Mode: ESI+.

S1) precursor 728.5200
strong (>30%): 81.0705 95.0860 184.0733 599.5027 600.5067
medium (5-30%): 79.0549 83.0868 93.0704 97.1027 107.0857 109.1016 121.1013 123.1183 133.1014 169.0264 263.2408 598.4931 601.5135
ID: Tentative composition C40H75NO8P+. (p = 0.79). RT 7.0 min.
Possible structures for C40H71O8P [M+NH4]+ (probability): CCCCCC=CCC=CCCCCCCCC(=O)OCC(COP(=O)(O)OC)OC(=O)CCCCCCCC=CCC=CCCCCC (0.13); none of these (0.87)
Peaks: m/z 599.5027 C39H67O4+; m/z 184.0733 C5H15NO4P+; m/z 169.0264 C4H10O5P+; m/z 133.1014 C10H13+; m/z 121.1013 C9H13+; m/z 109.1016 C8H13+; m/z 107.0857 C8H11+; m/z 95.0860 C7H11+; m/z 93.0704 C7H9+; m/z 81.0705 C6H9+; m/z 79.0549 C6H7+

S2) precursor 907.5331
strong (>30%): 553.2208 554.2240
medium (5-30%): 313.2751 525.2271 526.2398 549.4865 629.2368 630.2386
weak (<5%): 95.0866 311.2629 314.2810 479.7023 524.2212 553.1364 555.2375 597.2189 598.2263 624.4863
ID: Tentative composition C55H72N4NaO6+. (p = 0.51). RT 6.8 min.
Possible structures for C55H72N4O6 [M+Na]+ (probability): Pheophytin-b, C=Cc1c(C)c2cc3nc(c4c5[nH]c(cc6nc(cc1[nH]2)C(C=O)=C6CC)c(C)c5C(=O)C4C(=O)OC)C(CCC(=O)OCC=C(C)CCCC(C)CCCC(C)CCCC(C)C)C3C (0.13); none of these (0.87)
Peaks: m/z 629.2368 C35H34N4NaO6+; m/z 555.2375 C33H32N4NaO3+; m/z 553.2208 C33H30N4NaO3+; m/z 526.2398 C36H32NO3+; m/z 313.2751 C19H37O3+

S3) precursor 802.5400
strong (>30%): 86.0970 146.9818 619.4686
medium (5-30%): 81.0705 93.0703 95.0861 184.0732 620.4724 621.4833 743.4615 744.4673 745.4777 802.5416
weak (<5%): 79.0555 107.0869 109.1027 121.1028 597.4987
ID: Likely the lipid PC 36:5 (C44H78NO8P, [M+Na]+). This ion alone may not settle the call. (p = 0.74). RT 7.0 min.
Peaks: m/z 802.5416 precursor; m/z 745.4777 C41H71NaO8P+; m/z 743.4615 C41H69NaO8P+; m/z 146.9818 C2H5NaO4P+; m/z 95.0861 C7H11+; m/z 93.0703 C7H9+; m/z 86.0970 C5H12N+; m/z 81.0705 C6H9+

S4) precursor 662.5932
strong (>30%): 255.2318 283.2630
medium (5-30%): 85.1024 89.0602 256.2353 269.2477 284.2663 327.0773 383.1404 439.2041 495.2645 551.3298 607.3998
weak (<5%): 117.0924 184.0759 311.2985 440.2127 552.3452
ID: Low-mass fragments fit 89.0602 C4H9O2+. Ranked ion formulas (unconfirmed): C38H80NO7+ (39% of fragment height). RT 7.1 min.

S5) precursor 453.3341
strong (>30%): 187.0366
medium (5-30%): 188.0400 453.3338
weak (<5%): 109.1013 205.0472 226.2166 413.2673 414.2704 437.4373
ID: Tentative composition C28H46NaO3+. (p = 0.58). RT 6.7 min.
Possible structures for C28H46O3 [M+Na]+ (probability): Cc1c(O)cc2c(c1C=O)OC(C)(CCCC(C)CCCC(C)CCCC(C)C)CC2 (0.11); Cc1cc(O)c(C=O)c2c1OC(C)(CCCC(C)CCCC(C)CCCC(C)C)CC2 (0.10); CC(=O)c1c(O)ccc2c1OC(C)(CCCC(C)CCCC(C)CCCC(C)C)CC2 (0.06); CC(=O)c1cc2c(cc1O)OC(C)(CCCC(C)CCCC(C)CCCC(C)C)CC2 (0.04); none of these (0.69)
Peaks: m/z 453.3338 precursor; m/z 187.0366 C9H8NaO3+

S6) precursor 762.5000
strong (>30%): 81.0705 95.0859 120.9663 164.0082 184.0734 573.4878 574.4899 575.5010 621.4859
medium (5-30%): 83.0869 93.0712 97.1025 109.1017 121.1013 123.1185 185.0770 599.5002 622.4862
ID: Low-mass fragments fit 121.1013 C9H13+, 109.1017 C8H13+, 95.0859 C7H11+, 81.0705 C6H9+. RT 7.1 min.

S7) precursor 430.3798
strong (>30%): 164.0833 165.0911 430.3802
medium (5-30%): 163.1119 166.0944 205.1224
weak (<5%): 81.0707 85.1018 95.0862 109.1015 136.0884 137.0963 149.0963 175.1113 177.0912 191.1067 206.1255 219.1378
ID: Low-mass fragments fit 163.1119 C11H15O+. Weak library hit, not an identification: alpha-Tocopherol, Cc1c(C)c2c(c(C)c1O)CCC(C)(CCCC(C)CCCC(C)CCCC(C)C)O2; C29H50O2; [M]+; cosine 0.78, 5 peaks. RT 7.1 min.

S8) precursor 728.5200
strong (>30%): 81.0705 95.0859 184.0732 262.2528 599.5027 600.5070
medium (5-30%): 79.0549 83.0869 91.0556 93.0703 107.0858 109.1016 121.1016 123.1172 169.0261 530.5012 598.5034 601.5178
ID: Tentative composition C40H75NO8P+. (p = 0.85). RT 6.6 min.
Peaks: m/z 599.5027 C39H67O4+; m/z 262.2528 C18H32N+; m/z 184.0732 C5H15NO4P+; m/z 169.0261 C4H10O5P+; m/z 123.1172 C9H15+; m/z 121.1016 C9H13+; m/z 109.1016 C8H13+; m/z 107.0858 C8H11+; m/z 95.0859 C7H11+; m/z 93.0703 C7H9+; m/z 81.0705 C6H9+; m/z 79.0549 C6H7+

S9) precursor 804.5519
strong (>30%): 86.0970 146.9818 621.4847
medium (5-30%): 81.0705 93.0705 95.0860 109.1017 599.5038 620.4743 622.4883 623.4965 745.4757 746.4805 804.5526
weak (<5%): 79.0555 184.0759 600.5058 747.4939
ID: Tentatively the lipid PC 36:4 (C44H80NO8P, [M+Na]+). (p = 0.60). RT 7.2 min.
Peaks: m/z 804.5526 precursor; m/z 747.4939 C41H73NaO8P+; m/z 184.0759 C12H10NO+; m/z 146.9818 C2H5NaO4P+; m/z 109.1017 C8H13+; m/z 95.0860 C7H11+; m/z 93.0705 C7H9+; m/z 86.0970 C5H12N+; m/z 81.0705 C6H9+

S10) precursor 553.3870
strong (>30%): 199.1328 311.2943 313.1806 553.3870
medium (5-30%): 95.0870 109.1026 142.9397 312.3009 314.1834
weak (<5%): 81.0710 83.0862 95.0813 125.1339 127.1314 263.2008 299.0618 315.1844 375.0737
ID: Tentative composition C30H58NaO5S+. This scan alone may not settle the call. (p = 0.65). RT 6.9 min.
Possible structures for C30H58O5S [M+Na]+ (probability): Didodecyl 3,3'-sulphinylbispropionate, CCCCCCCCCCCCOC(=O)CC[S+]([O-])CCC(=O)OCCCCCCCCCCCC (0.20); none of these (0.80)
Peaks: m/z 553.3870 precursor; m/z 313.1806 C15H30NaO3S+; m/z 311.2943 C20H39O2+; m/z 199.1328 C11H19O3+

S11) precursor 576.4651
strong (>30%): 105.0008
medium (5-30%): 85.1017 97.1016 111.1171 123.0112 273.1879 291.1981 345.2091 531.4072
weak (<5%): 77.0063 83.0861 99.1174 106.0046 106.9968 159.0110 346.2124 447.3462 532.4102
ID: Ion C32H66NO5S+, likely [M+NH4]+ of C32H62O5S; structure open. Likely class: Carboxylic acids and derivatives. (p = 0.81). RT 6.6 min.
Possible structures for C32H62O5S [M+NH4]+ (probability): CCCCCCCCCCCCCCOC(=O)CCS(=O)CCC(=O)OCCCCCCCCCCCC (in silico) (0.19); none of these (0.81)
Peaks: m/z 531.4072 C30H59O5S+; m/z 273.1879 C15H29O2S+; m/z 123.0112 C3H7O3S+; m/z 111.1171 C8H15+; m/z 106.9968 C2H3O5+; m/z 105.0008 C3H5O2S+; m/z 97.1016 C7H13+; m/z 85.1017 C6H13+; m/z 83.0861 C6H11+

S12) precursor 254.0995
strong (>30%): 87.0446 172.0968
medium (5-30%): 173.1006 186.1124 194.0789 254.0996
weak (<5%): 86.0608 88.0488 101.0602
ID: Tentatively 2-[acetyl(2-acetyloxyethyl)amino]ethyl acetate, CC(=O)OCCN(CCOC(C)=O)C(C)=O (C10H17NO5, [M+Na]+). Likely class: Carboxylic acids and derivatives. (p = 0.65). RT 6.9 min.
Possible structures for C10H17NO5 [M+Na]+ (probability): 2-[acetyl(2-acetyloxyethyl)amino]ethyl acetate, CC(=O)OCCN(CCOC(C)=O)C(C)=O (0.65); none of these (0.35)
Peaks: m/z 254.0996 precursor; m/z 194.0789 C8H13NNaO3+; m/z 186.1124 C9H16NO3+; m/z 172.0968 C8H14NO3+; m/z 101.0602 C5H9O2+; m/z 87.0446 C4H7O2+

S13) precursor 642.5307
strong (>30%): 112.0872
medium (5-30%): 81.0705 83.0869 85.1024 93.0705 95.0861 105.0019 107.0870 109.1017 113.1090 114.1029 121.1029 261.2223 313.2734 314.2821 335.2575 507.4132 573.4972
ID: Tentative composition C37H72NO7+. This scan alone may not settle the call. RT 6.6 min.

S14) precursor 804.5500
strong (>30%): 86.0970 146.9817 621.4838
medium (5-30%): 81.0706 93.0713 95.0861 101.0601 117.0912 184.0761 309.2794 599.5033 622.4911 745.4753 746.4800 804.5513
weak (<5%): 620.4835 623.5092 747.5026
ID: Tentatively the lipid PC 36:4 (C44H80NO8P, [M+Na]+). (p = 0.59). RT 6.7 min.
Peaks: m/z 804.5513 precursor; m/z 309.2794 C20H37O2+; m/z 184.0761 C12H10NO+; m/z 146.9817 C2H5NaO4P+; m/z 117.0912 C6H13O2+; m/z 101.0601 C5H9O2+; m/z 95.0861 C7H11+; m/z 86.0970 C5H12N+; m/z 81.0706 C6H9+

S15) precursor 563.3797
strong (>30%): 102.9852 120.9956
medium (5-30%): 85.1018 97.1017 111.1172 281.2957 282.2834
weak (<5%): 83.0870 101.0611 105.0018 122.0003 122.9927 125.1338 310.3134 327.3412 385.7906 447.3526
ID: Low-mass fragments fit 111.1172 C8H15+, 97.1017 C7H13+, 85.1018 C6H13+. RT 7.0 min.

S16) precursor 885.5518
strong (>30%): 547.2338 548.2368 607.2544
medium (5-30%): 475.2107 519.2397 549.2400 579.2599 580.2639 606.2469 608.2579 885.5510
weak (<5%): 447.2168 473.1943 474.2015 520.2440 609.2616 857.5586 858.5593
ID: Ion C55H73N4O6+, likely [M+H]+ of C55H72N4O6; structure open. Likely class: Tetrapyrroles and derivatives. (p = 0.89). RT 6.9 min.
Possible structures for C55H72N4O6 [M+H]+ (probability): C=CC1=C(C)C2=NC1=CC1=NC(=C(CC)C1=CO)C=c1[nH]c3c(c1C)C(=O)C(C(=O)OC)C=3C1=NC(=C2)C(C)C1CCC(=O)OCC=C(C)CCCC(C)CCCC(C)CCCC(C)C (0.30); C=CC1=C(C)C2=NC1=CC1=NC(=CC3=NC4=C(C5=NC(=C2)C(C)C5CCC(=O)OCC=C(C)CCCC(C)CCCC(C)CCCC(C)C)C(O)(C(=O)OC)C(=O)C4=C3C)C(CC)=C1C (0.07); C=CC1=C2C=C3N=C(C=c4[nH]c5c(c4C)C(=O)C(C(=O)OC)C=5C4=NC(=CC(=N2)C1=CO)C(C)C4CCC(=O)OCC=C(C)CCCC(C)CCCC(C)CCCC(C)C)C(CC)=C3C (0.04); none of these (0.59)
Peaks: m/z 885.5510 precursor; m/z 607.2544 C35H35N4O6+; m/z 606.2469 C35H34N4O6+•; m/z 579.2599 C34H35N4O5+; m/z 547.2338 C33H31N4O4+; m/z 519.2397 C32H31N4O3+; m/z 474.2015 C27H28N3O5+

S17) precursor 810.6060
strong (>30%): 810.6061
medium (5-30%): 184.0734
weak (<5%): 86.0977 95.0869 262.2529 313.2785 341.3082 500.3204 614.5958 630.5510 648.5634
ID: Ion C46H85NO8P+, likely [M+H]+ of C46H84NO8P; structure open. Likely class: Glycerophospholipids. (p = 0.88). RT 7.2 min.
Peaks: m/z 810.6061 precursor; m/z 262.2529 C18H32N+; m/z 184.0734 C5H15NO4P+

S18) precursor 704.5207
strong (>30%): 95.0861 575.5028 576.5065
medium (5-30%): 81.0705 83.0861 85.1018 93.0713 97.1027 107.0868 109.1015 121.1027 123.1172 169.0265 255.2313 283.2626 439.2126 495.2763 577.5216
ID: Ion C38H75NO8P+, likely [M+NH4]+ of C38H71O8P; structure open. Likely class: Glycerophospholipids. (p = 0.95). RT 7.0 min.
Possible structures for C38H71O8P [M+NH4]+ (probability): CCCCCC=CCC=CCCCCCCCC(=O)OC(COC(=O)CCCCCCCCCCCCCCC)COP(=O)(O)OC (0.30); CCCCCC=CCC=CCCCCCCCC(=O)OCC(COP(=O)(O)OC)OC(=O)CCCCCCCCCCCCCCC (in silico) (0.04); none of these (0.66)
Peaks: m/z 577.5216 C37H69O4+; m/z 575.5028 C37H67O4+; m/z 283.2626 C18H35O2+; m/z 169.0265 C4H10O5P+; m/z 123.1172 C9H15+; m/z 109.1015 C8H13+; m/z 95.0861 C7H11+; m/z 85.1018 C6H13+; m/z 83.0861 C6H11+; m/z 81.0705 C6H9+

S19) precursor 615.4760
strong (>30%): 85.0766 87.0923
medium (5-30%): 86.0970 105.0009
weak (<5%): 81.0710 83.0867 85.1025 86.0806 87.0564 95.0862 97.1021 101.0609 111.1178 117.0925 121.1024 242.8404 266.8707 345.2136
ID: Low-mass fragments fit 87.0923 C4H11N2+, 86.0970 C5H12N+, 85.0766 C4H9N2+. Often a marker: 86.0970 (leucine or isoleucine immonium); isomers are possible. RT 6.7 min.

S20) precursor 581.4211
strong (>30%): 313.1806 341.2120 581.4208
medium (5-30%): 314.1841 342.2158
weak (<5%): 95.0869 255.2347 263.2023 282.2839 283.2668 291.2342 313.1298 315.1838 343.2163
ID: Tentative composition C37H57O5+. This scan alone may not settle the call. (p = 0.78). RT 7.1 min.
Peaks: m/z 581.4208 precursor; m/z 341.2120 C22H29O3+; m/z 313.1806 C20H25O3+; m/z 263.2023 C17H27O2+

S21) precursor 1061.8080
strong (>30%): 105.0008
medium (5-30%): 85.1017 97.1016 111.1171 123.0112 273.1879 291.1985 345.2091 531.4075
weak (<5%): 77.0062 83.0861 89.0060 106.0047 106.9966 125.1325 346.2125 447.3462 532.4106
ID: Tentative composition C60H117O10S2+. (p = 0.58). RT 6.6 min.
Possible structures for C30H58O5S [2M+H]+ (probability): Didodecyl 3,3'-sulphinylbispropionate, CCCCCCCCCCCCOC(=O)CC[S+]([O-])CCC(=O)OCCCCCCCCCCCC (0.30); none of these (0.70)
Peaks: m/z 345.2091 C18H33O4S+; m/z 291.1985 C15H31O3S+; m/z 273.1879 C15H29O2S+; m/z 123.0112 C3H7O3S+; m/z 111.1171 C8H15+; m/z 105.0008 C3H5O2S+; m/z 97.1016 C7H13+; m/z 85.1017 C6H13+; m/z 83.0861 C6H11+; m/z 77.0062 C2H5OS+

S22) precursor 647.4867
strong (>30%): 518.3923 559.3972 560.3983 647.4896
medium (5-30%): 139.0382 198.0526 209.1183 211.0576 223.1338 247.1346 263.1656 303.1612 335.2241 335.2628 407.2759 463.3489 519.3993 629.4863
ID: Tentative composition C37H68NaO7+. RT 6.6 min.

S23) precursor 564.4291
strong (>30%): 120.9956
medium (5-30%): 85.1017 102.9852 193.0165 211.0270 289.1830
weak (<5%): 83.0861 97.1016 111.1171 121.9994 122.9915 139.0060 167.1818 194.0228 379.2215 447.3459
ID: Ion C30H62NO6S+, likely [M+NH4]+ of C30H58O6S; structure open. (p = 0.82). RT 6.6 min.
Possible structures for C30H58O6S [M+NH4]+ (probability): Propanoic acid, 3,3'-sulfonylbis-, didodecyl ester, CCCCCCCCCCCCOC(=O)CCS(=O)(=O)CCC(=O)OCCCCCCCCCCCC (0.46); none of these (0.54)
Peaks: m/z 193.0165 C6H9O5S+; m/z 120.9956 C3H5O3S+; m/z 102.9852 C3H3O2S+; m/z 97.1016 C7H13+; m/z 85.1017 C6H13+

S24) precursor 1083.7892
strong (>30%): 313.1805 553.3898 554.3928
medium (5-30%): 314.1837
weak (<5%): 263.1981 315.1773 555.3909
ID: Tentative composition C60H116NaO10S2+. This ion alone may not settle the call. Much of the strong signal is not assigned to this ion. RT 6.6 min.

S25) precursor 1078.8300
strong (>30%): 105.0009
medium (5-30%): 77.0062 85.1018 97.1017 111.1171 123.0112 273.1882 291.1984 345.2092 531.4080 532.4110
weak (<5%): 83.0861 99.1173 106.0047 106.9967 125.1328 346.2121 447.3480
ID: [2M+NH4]+ of C30H58O5S; probably CCCCCCCCCCCCOC(=O)CCSCCC(=O)OCCCCCCC(O)CCCCC or a near isomer. This ion alone may not settle the call. (p = 0.78). RT 6.6 min.
Peaks: m/z 345.2092 C18H33O4S+; m/z 273.1882 C15H29O2S+; m/z 123.0112 C3H7O3S+; m/z 111.1171 C8H15+; m/z 105.0009 C3H5O2S+; m/z 97.1017 C7H13+; m/z 85.1018 C6H13+; m/z 83.0861 C6H11+; m/z 77.0062 C2H5OS+

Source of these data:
Species: Zea mays
Mass spectrometer: Q-Exactive
Method: Q-Exactive LC-MS/MS
Health: infected
Data set: 3D-Maize I
Repository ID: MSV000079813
